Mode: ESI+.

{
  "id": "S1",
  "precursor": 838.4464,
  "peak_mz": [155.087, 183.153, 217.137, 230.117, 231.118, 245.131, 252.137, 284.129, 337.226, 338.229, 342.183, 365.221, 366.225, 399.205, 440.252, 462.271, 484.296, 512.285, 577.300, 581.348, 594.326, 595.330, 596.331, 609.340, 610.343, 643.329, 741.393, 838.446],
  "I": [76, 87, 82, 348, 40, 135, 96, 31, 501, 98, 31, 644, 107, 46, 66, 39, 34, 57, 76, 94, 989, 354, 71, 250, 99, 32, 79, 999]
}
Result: [M+H]+ of C41H59N9O10; a weak lead is CCC(C)C(NC(=O)C1CCCN1C(=O)CNC(=O)C1CCCN1C(=O)C(Cc1ccccc1)NC(=O)C1CCCN1)C(=O)N1CCCC1C(=O)NC(CC(N)=O)C(=O)O or something close to it. Likely class: Peptidomimetics. (p = 0.52). RT 3.4 min.
Chance of each structure for C41H59N9O10 [M+H]+: CCC(C)C(NC(=O)C1CCCN1C(=O)CNC(=O)C1CCCN1C(=O)C(Cc1ccccc1)NC(=O)C1CCCN1)C(=O)N1CCCC1C(=O)NC(CC(N)=O)C(=O)O: 0.52; CC(C)CC(NC(=O)C1CCCN1C(=O)CNC(=O)C1CCCN1C(=O)C(Cc1ccccc1)NC(=O)C1CCCN1)C(=O)N1CCCC1C(=O)NC(CC(N)=O)C(=O)O (in silico): 0.05; not listed: 0.43
Peak assignments: m/z 838.446 precursor; m/z 741.393 C36H53N8O9+ (C5H7NO lost); m/z 155.087 C12H11+

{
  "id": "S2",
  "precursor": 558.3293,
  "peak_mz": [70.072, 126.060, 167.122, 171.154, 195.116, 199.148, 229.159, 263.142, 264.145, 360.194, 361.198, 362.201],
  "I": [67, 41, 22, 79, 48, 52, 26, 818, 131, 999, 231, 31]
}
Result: [M+H]+ of C29H43N5O6; probably CC(C)C(N)C(=O)NC(C(=O)N1CCCC1C(=O)N1CCCC1C(=O)NC(Cc1ccccc1)C(=O)O)C(C)C or a near isomer. Likely class: Polypeptides. (p = 0.78). RT 3.4 min.
Chance of each structure for C29H43N5O6 [M+H]+: CC(C)C(N)C(=O)NC(C(=O)N1CCCC1C(=O)N1CCCC1C(=O)NC(Cc1ccccc1)C(=O)O)C(C)C: 0.78; not listed: 0.22
Peak assignments: m/z 360.194 C19H26N3O4+; m/z 263.142 C19H19O+; m/z 199.148 C15H19+; m/z 195.116 C15H15+

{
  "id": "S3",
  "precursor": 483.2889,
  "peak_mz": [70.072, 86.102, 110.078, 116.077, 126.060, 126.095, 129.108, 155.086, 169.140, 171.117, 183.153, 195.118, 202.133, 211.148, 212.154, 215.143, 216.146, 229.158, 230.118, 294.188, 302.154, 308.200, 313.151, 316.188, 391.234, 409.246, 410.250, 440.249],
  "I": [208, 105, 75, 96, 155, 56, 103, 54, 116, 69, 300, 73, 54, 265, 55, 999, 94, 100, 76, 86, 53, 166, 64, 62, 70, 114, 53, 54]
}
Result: Formula: undetermined. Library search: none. RT 3.5 min.

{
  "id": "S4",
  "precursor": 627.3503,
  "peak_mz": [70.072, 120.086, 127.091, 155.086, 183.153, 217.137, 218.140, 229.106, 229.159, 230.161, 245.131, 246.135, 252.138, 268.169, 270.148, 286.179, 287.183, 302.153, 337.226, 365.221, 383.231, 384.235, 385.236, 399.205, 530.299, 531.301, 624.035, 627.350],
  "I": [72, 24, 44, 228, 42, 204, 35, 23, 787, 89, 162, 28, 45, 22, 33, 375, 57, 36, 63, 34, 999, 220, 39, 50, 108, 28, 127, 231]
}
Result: [M+H]+ of C32H46N6O7; probably Isoleucine, L-prolyl-phenylalanyl-prolylglycyl-prolyl-, CCC(C)C(NC(=O)C1CCCN1C(=O)CNC(=O)C1CCCN1C(=O)C(Cc1ccccc1)NC(=O)C1CCCN1)C(=O)O or a near isomer. Likely class: Polypeptides. (p = 0.71). RT 3.5 min.
Chance of each structure for C32H46N6O7 [M+H]+: Isoleucine, L-prolyl-phenylalanyl-prolylglycyl-prolyl-, CCC(C)C(NC(=O)C1CCCN1C(=O)CNC(=O)C1CCCN1C(=O)C(Cc1ccccc1)NC(=O)C1CCCN1)C(=O)O: 0.71; CC(C)CC(NC(=O)C1CCCN1C(=O)CNC(=O)C1CCCN1C(=O)C(Cc1ccccc1)NC(=O)C1CCCN1)C(=O)O (in silico): 0.03; not listed: 0.26
Peak assignments: m/z 627.350 precursor; m/z 530.299 C27H40N5O6+ (C5H7NO lost); m/z 399.205 C21H27N4O4+; m/z 252.138 C17H18NO+; m/z 245.131 C19H17+; m/z 229.159 C16H21O+; m/z 155.086 C12H11+

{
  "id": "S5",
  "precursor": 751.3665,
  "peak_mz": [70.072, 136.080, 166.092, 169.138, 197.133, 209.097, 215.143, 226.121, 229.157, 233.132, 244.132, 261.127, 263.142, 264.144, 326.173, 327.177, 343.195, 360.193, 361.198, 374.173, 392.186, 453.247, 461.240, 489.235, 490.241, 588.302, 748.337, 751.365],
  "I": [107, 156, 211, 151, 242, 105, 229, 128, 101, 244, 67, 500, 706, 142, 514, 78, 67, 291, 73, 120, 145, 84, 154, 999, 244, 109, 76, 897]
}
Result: [M+H]+ of C38H50N6O10; probably CC(C)C(NC(=O)C1CCCN1C(=O)C(N)Cc1ccc(O)cc1)C(=O)NC(CCC(=O)O)C(=O)N1CCCC1C(=O)NC(Cc1ccccc1)C(=O)O or a near isomer. Likely class: Carboxylic acids and derivatives. (p = 0.76). RT 3.5 min.
Chance of each structure for C38H50N6O10 [M+H]+: CC(C)C(NC(=O)C1CCCN1C(=O)C(N)Cc1ccc(O)cc1)C(=O)NC(CCC(=O)O)C(=O)N1CCCC1C(=O)NC(Cc1ccccc1)C(=O)O: 0.76; not listed: 0.24
Peak assignments: m/z 751.365 precursor; m/z 360.193 C19H26N3O4+; m/z 261.127 C19H17O+; m/z 233.132 C18H17+; m/z 215.143 C15H19O+; m/z 209.097 C15H13O+; m/z 197.133 C15H17+

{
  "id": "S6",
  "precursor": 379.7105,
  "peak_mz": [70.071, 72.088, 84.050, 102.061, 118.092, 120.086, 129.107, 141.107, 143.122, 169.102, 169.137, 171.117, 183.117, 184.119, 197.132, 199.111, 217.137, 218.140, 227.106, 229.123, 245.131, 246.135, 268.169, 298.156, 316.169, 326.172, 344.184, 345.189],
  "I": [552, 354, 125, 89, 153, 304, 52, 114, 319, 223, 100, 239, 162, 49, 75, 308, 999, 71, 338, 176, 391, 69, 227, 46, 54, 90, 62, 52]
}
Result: Formula: undetermined. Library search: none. RT 3.5 min.

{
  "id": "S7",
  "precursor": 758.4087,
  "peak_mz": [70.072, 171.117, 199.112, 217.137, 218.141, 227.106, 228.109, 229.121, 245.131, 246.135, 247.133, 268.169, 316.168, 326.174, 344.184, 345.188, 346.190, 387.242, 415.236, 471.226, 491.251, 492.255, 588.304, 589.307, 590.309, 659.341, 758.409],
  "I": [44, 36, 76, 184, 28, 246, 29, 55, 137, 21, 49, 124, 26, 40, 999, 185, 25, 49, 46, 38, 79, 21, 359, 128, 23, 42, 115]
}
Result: C37H56N7O10+; most likely C37H55N7O10 as [M+H]+. No structure assigned. Likely class: Carboxylic acids and derivatives. (p = 0.88). RT 3.5 min.
Chance of each structure for C37H55N7O10 [M+H]+: CC(NC(=O)C(N)C(C)C)C(=O)N1CCCC1C(=O)NC(Cc1ccccc1)C(=O)N1CCCC1C(=O)NC(CCC(=O)O)C(=O)NC(C(=O)O)C(C)C (in silico): 0.22; not listed: 0.78
Peak assignments: m/z 758.409 precursor; m/z 659.341 C32H47N6O9+ (C5H9NO lost); m/z 268.169 C18H22NO+; m/z 247.133 C15H19O3+; m/z 245.131 C19H17+; m/z 227.106 C15H15O2+; m/z 199.112 C14H15O+

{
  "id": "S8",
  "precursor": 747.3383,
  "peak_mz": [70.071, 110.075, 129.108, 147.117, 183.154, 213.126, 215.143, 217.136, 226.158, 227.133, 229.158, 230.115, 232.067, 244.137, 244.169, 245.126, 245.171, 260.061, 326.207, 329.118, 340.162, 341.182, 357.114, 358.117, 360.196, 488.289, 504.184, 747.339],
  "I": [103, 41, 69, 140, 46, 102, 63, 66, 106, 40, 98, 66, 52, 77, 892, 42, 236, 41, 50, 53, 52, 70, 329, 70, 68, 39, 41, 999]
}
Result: Tentative composition C30H51N8O12S+. This spectrum alone may not be enough to confirm it. (p = 0.53). RT 3.6 min.
Peak assignments: m/z 747.339 precursor; m/z 244.169 C16H22NO+; m/z 229.158 C16H21O+; m/z 226.158 C16H20N+; m/z 215.143 C15H19O+; m/z 147.117 C11H15+

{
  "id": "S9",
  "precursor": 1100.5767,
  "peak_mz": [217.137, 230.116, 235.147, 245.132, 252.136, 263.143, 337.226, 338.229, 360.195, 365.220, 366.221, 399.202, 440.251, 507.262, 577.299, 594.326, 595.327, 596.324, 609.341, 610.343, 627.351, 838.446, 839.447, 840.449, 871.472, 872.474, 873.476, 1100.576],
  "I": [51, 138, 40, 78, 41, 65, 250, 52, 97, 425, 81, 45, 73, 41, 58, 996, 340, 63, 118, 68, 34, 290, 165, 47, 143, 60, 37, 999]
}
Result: The ion is C55H78N11O13+. Likely class: Carboxylic acids and derivatives. (p = 0.98). RT 3.7 min.
Peak assignments: m/z 1100.576 precursor; m/z 263.143 C19H19O+

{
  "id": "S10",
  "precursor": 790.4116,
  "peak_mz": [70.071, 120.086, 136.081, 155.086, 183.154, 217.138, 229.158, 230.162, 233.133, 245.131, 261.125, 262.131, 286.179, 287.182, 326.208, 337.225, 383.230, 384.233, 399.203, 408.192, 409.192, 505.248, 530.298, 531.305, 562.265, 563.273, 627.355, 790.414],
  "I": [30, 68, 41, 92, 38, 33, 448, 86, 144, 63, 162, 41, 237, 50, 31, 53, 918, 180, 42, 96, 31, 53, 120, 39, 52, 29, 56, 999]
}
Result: [M+H]+ of C41H55N7O9; probably CCC(C)C(NC(=O)C1CCCN1C(=O)CNC(=O)C1CCCN1C(=O)C(Cc1ccccc1)NC(=O)C1CCCN1C(=O)C(N)Cc1ccc(O)cc1)C(=O)O or a near isomer. (p = 0.71). RT 3.7 min.
Chance of each structure for C41H55N7O9 [M+H]+: CCC(C)C(NC(=O)C1CCCN1C(=O)CNC(=O)C1CCCN1C(=O)C(Cc1ccccc1)NC(=O)C1CCCN1C(=O)C(N)Cc1ccc(O)cc1)C(=O)O: 0.71; not listed: 0.29
Peak assignments: m/z 790.414 precursor; m/z 261.125 C14H17N2O3+; m/z 245.131 C14H17N2O2+; m/z 233.133 C18H17+; m/z 155.086 C12H11+

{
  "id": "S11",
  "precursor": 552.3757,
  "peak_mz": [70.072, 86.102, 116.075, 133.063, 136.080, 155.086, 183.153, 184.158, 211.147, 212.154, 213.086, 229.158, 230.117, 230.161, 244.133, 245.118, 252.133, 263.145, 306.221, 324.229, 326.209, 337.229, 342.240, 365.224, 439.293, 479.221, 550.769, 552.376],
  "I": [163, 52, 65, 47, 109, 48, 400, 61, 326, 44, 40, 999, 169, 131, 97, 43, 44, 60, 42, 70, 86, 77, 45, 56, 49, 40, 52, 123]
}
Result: C28H50N5O6+; most likely C28H49N5O6 as [M+H]+. No structure assigned. (p = 0.86). RT 3.8 min.
Chance of each structure for C28H49N5O6 [M+H]+: CC(C)CC(N)C(=O)N1CCCC1C(=O)NC(CC(C)C)C(=O)N1CCCC1C(=O)NC(CC(C)C)C(=O)O: 0.11; CCC(C)C(N)C(=O)N1CCCC1C(=O)NC(C(=O)N1CCCC1C(=O)NC(C(=O)O)C(C)CC)C(C)CC (in silico): 0.04; not listed: 0.85
Peak assignments: m/z 552.376 precursor; m/z 342.240 C17H32N3O4+; m/z 326.209 C16H28N3O4+; m/z 324.229 C17H30N3O3+; m/z 263.145 C19H19O+; m/z 252.133 C12H18N3O3+; m/z 245.118 C15H17O3+; m/z 244.133 C15H18NO2+; m/z 230.117 C14H16NO2+; m/z 229.158 C16H21O+; m/z 211.147 C16H19+; m/z 155.086 C12H11+

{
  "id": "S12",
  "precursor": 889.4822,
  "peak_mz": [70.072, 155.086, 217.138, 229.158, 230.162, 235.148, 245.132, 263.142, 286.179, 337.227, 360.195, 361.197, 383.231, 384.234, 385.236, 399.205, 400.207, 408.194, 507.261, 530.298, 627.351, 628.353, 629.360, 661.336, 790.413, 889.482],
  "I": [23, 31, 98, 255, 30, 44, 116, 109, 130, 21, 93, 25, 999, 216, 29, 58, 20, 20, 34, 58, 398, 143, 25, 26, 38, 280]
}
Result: [M+H]+ of C46H64N8O10; a weak lead is CCC(C)C(NC(=O)C1CCCN1C(=O)CNC(=O)C1CCCN1C(=O)C(Cc1ccccc1)NC(=O)C1CCCN1C(=O)C(Cc1ccc(O)cc1)NC(=O)C(N)C(C)C)C(=O)O or something close to it. Likely class: Carboxylic acids and derivatives. (p = 0.51). RT 3.8 min.
Chance of each structure for C46H64N8O10 [M+H]+: CCC(C)C(NC(=O)C1CCCN1C(=O)CNC(=O)C1CCCN1C(=O)C(Cc1ccccc1)NC(=O)C1CCCN1C(=O)C(Cc1ccc(O)cc1)NC(=O)C(N)C(C)C)C(=O)O: 0.38; not listed: 0.62
Peak assignments: m/z 889.482 precursor; m/z 235.148 C18H19+; m/z 229.158 C16H21O+

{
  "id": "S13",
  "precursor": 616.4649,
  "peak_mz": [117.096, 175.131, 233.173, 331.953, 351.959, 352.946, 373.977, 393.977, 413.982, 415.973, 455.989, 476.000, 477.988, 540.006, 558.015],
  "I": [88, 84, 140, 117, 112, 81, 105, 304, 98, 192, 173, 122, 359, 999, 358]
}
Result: Tentative composition C30H66NO11+. A better scan would help confirm this. Some main peaks are unassigned, so the spectrum may be mixed. RT 4.9 min.

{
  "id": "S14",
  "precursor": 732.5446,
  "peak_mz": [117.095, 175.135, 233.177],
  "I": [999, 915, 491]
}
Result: Tentative composition C36H78NO13+. Likely class: Organooxygen compounds. A better scan would help confirm this. (p = 0.89). RT 5.4 min.

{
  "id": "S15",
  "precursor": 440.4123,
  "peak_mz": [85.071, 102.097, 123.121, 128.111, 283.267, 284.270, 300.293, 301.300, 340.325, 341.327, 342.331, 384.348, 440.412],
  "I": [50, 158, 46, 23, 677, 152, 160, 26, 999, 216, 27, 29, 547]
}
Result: The ion is C27H54NO3+. A better scan would help confirm this. Some main peaks are unassigned, so the spectrum may be mixed. RT 6.0 min.

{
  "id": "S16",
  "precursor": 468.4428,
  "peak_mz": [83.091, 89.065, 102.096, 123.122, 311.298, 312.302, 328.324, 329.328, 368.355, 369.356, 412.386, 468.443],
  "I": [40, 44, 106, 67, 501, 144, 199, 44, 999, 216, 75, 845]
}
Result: The ion is C29H58NO3+. A better scan would help confirm this. RT 6.4 min.

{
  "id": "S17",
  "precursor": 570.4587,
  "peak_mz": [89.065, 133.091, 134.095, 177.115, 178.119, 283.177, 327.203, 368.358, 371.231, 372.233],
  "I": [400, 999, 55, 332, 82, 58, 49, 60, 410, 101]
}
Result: The ion is C29H64NO9+. A better scan would help confirm this. Some main peaks are unassigned, so the spectrum may be mixed. RT 6.6 min.

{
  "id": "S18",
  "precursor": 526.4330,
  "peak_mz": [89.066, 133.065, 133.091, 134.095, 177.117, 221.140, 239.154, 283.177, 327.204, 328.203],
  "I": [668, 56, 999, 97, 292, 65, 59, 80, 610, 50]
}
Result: Tentative composition C27H60NO8+. This spectrum alone may not be enough to confirm it. Some main peaks are unassigned, so the spectrum may be mixed. RT 6.6 min.

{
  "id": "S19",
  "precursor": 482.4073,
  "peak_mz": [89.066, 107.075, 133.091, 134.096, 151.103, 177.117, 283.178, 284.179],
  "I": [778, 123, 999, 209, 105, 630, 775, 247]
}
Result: The ion is C25H56NO7+. A better scan would help confirm this. Some main peaks are unassigned, so the spectrum may be mixed. RT 6.6 min.

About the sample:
Organism or sample type: Staphylococcus aureus
Acquired on: maXis
Preparation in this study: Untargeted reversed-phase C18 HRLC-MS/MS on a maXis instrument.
Medium: CA-MHB
Method: RP-C18 untargeted HRLC-MS/MS, maXis
Study: UCSD U01 iARM Set01 COM01 CA-MHB Metabolomics Untargeted RP-C18
